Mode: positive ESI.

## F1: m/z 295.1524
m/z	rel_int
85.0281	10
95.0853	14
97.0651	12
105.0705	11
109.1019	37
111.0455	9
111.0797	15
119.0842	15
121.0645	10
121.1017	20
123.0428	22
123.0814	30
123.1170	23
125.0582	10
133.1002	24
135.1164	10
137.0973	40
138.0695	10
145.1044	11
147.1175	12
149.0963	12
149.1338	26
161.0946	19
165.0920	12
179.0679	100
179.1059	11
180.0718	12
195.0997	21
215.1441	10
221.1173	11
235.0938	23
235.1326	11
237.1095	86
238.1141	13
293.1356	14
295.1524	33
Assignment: Ion formula probably C11H23N2O7+. The call may need more than this one scan. Estimated probability 0.69. Retention time: 590 s.
Structure candidates for C11H22N2O7 [M+H]+, most likely first: NCCCC(NCC(=O)C(O)C(O)C(O)CO)C(=O)O (0.11); NC(CCCNCC(=O)C(O)C(O)C(O)CO)C(=O)O (in silico) (0.05); not listed (0.84)
Peak formulas, by exact mass: 235.0938 C8H15N2O6+ (C3H8O lost); 165.0920 C10H13O2+; 149.0963 C10H13O+; 135.1164 C10H15+; 123.1170 C9H15+; 109.1019 C8H13+; 105.0705 C8H9+; 97.0651 C6H9O+; 95.0853 C7H11+; 85.0281 C4H5O2+

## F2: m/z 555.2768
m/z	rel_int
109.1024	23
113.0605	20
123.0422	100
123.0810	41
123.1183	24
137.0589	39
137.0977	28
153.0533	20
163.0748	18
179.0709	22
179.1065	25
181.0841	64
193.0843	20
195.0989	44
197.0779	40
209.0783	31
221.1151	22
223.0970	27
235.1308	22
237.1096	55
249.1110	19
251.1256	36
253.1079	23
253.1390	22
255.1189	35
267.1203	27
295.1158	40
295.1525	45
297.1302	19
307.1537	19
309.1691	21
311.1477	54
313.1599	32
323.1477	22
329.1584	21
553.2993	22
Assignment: Small ions: 113.0605 C6H9O2+, 109.1024 C8H13+. Retention time: 594 s.

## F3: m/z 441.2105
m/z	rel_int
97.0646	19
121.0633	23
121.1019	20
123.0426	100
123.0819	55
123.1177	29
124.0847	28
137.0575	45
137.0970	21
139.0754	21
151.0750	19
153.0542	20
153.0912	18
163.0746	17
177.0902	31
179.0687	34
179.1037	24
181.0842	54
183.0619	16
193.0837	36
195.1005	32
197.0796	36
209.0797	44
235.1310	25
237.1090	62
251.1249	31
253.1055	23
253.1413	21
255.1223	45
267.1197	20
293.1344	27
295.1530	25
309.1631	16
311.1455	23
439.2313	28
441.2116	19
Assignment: Small ions: 123.1177 C9H15+. Retention time: 593 s.

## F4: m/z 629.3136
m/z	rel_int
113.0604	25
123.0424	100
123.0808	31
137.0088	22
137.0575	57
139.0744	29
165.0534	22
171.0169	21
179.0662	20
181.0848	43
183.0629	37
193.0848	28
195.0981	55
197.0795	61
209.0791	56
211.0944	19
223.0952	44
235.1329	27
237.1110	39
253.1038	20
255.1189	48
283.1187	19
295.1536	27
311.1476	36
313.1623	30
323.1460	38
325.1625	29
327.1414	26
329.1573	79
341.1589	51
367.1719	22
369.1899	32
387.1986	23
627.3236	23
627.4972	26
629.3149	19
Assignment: Small ions: 113.0604 C6H9O2+. Retention time: 585 s.

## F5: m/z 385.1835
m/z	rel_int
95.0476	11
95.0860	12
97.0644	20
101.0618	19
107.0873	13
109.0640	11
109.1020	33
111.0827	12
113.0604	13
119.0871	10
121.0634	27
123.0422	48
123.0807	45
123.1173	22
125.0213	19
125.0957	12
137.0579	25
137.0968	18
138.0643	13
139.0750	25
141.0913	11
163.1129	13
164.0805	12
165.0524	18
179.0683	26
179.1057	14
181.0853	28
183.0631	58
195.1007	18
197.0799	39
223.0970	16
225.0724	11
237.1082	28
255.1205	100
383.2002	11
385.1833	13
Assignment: Small ions: 163.1129 C11H15O+, 123.1173 C9H15+, 113.0604 C6H9O2+, 109.1020 C8H13+, 95.0860 C7H11+. Retention time: 594 s.

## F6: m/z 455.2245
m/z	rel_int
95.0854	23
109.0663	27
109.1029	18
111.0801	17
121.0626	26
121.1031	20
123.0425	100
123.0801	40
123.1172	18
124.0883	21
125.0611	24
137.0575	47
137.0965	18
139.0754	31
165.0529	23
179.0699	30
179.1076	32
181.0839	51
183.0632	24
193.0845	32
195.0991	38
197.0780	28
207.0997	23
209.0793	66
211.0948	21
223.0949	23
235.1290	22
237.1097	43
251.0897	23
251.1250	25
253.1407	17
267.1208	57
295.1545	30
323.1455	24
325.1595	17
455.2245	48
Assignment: Small ions: 125.0611 C7H9O2+, 123.1172 C9H15+, 95.0854 C7H11+. Retention time: 604 s.

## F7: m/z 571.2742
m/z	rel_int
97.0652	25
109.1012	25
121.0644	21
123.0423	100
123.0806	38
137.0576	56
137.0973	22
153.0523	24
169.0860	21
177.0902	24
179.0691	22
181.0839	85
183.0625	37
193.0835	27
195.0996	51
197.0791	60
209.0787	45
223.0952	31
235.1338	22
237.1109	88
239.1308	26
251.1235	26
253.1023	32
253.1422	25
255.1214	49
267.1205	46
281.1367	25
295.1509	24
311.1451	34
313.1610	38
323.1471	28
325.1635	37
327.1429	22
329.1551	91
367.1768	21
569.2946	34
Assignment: Small ions: 109.1012 C8H13+. Retention time: 588 s.

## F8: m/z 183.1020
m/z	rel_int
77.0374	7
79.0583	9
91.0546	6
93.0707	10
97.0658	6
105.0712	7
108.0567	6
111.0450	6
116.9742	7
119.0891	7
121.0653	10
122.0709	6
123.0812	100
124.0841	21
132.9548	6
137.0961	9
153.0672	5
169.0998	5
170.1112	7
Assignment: Ion formula probably C10H15O3+. The call may need more than this one scan. Estimated probability 0.83. Retention time: 604 s.
Peak formulas, by exact mass: 111.0450 C6H7O2+ (C4H8O lost); 105.0712 C8H9+ (C2H6O3 lost); 97.0658 C6H9O+ (C4H6O2 lost); 93.0707 C7H9+ (C3H6O3 lost); 91.0546 C7H7+ (C3H8O3 lost)

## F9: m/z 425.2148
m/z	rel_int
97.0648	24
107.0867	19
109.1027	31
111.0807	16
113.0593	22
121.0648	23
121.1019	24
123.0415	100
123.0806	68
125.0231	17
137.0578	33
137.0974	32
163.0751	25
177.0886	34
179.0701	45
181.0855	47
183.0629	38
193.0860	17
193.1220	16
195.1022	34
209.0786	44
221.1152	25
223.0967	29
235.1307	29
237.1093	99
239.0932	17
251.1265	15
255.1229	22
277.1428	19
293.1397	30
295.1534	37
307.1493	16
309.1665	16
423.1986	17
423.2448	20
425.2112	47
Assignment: Ion formula probably C20H34NaO8+. Estimated probability 0.62. Retention time: 586 s.
Peak formulas, by exact mass: 425.2112 precursor; 309.1665 C15H26NaO5+; 277.1428 C14H22NaO4+; 239.0932 C12H15O5+; 223.0967 C12H15O4+; 221.1152 C11H18NaO3+; 193.1220 C12H17O2+; 163.0751 C10H11O2+; 125.0231 C6H5O3+; 113.0593 C6H9O2+; 111.0807 C7H11O+; 107.0867 C8H11+; 97.0648 C6H9O+

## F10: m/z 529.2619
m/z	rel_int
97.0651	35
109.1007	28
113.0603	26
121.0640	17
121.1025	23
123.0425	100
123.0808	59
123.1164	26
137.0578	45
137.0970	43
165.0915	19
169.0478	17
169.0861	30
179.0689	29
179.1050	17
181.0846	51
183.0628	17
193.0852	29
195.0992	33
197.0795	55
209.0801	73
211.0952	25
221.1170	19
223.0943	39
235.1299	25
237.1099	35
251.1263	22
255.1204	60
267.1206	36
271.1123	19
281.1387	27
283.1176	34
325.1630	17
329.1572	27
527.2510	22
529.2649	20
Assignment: Small ions: 123.1164 C9H15+, 113.0603 C6H9O2+, 109.1007 C8H13+. Candidate ion formulas, none certain: C24H42NaO11+ 0.19. Retention time: 606 s.

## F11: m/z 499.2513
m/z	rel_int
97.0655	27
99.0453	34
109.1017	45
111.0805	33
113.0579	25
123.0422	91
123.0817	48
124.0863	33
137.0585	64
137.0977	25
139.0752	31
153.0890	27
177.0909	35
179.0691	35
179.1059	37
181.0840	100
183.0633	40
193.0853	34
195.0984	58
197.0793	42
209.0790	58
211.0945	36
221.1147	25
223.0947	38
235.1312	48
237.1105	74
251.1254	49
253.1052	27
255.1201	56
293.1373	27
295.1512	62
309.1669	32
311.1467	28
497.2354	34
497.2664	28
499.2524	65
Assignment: Small ions: 109.1017 C8H13+, 99.0453 C5H7O2+, 97.0655 C6H9O+. Candidate ion formulas, none certain: C23H40NaO10+ 0.08. Retention time: 609 s.

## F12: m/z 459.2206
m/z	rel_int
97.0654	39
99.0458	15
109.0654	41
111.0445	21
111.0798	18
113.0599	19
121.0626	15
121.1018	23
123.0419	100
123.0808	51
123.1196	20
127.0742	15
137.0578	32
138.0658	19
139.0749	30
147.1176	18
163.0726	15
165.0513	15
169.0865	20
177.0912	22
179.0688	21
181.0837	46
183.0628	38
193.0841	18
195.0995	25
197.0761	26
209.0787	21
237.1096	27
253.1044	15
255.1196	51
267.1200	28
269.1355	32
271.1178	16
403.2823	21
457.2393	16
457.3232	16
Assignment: Small ions: 147.1176 C11H15+, 138.0658 C6H8N3O+, 109.0654 C7H9O+, 97.0654 C6H9O+. Retention time: 588 s.

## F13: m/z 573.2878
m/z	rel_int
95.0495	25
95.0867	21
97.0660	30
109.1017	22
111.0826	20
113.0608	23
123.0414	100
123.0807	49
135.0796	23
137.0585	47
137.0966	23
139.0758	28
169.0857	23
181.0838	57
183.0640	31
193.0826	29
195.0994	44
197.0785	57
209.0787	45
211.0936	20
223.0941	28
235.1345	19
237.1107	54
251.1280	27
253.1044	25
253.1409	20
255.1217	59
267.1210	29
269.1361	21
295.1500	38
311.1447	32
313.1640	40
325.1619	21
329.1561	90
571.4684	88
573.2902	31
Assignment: Small ions: 113.0608 C6H9O2+, 109.1017 C8H13+, 97.0660 C6H9O+, 95.0867 C7H11+. Retention time: 583 s.

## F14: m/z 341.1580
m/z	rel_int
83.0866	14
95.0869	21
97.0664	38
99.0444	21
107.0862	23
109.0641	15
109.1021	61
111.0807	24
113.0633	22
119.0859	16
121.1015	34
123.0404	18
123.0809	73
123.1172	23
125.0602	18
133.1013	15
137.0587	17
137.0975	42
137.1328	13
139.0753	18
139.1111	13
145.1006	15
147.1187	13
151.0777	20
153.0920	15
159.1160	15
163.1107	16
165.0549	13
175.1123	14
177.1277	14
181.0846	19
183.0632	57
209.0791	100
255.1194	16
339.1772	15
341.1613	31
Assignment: Ion formula probably C15H26NaO7+. The call may need more than this one scan. Estimated probability 0.67. Retention time: 601 s.
Peak formulas, by exact mass: 341.1613 precursor; 177.1277 C12H17O+; 175.1123 C12H15O+; 165.0549 C9H9O3+; 163.1107 C9H16NaO+; 153.0920 C9H13O2+; 139.0753 C8H11O2+; 137.1328 C10H17+; 133.1013 C10H13+; 125.0602 C7H9O2+; 123.1172 C9H15+; 119.0859 C9H11+; 111.0807 C7H11O+; 109.1021 C8H13+; 107.0862 C8H11+; 99.0444 C5H7O2+; 83.0866 C6H11+

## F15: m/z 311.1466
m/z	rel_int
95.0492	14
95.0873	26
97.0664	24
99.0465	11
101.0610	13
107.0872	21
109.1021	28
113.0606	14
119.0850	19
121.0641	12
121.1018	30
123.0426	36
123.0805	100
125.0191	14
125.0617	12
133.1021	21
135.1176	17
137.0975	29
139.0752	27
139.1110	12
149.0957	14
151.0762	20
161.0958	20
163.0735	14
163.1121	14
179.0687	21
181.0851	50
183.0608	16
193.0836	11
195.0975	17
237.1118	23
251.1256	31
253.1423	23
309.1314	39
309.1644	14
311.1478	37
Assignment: Ion formula probably C14H24NaO6+. The call may need more than this one scan. Estimated probability 0.65. Retention time: 609 s.
Peak formulas, by exact mass: 311.1478 precursor; 253.1423 C12H22NaO4+ (C2H2O2 lost); 163.1121 C11H15O+; 163.0735 C8H12NaO2+; 161.0958 C11H13O+; 151.0762 C9H11O2+; 149.0957 C10H13O+; 139.0752 C8H11O2+; 135.1176 C10H15+; 133.1021 C10H13+; 119.0850 C9H11+; 113.0606 C6H9O2+; 109.1021 C8H13+; 101.0610 C5H9O2+; 95.0492 C6H7O+

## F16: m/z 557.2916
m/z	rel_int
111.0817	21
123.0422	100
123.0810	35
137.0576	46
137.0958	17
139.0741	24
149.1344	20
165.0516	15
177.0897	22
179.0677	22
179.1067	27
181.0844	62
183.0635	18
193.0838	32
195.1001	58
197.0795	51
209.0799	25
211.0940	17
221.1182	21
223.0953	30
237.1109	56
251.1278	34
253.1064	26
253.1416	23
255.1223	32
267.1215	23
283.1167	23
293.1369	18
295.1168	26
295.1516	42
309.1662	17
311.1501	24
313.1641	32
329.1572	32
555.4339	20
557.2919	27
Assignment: Small ions: 111.0817 C7H11O+. Candidate ion formulas, none certain: C26H46NaO11+ 0.10. Retention time: 602 s.

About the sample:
Species: Vigna unguiculata
Mass spectrometer: maXis
This injection: extract: methanol; method: 2-fold diluted; strain: ADUA
Project: legume consumption untargeted MS data
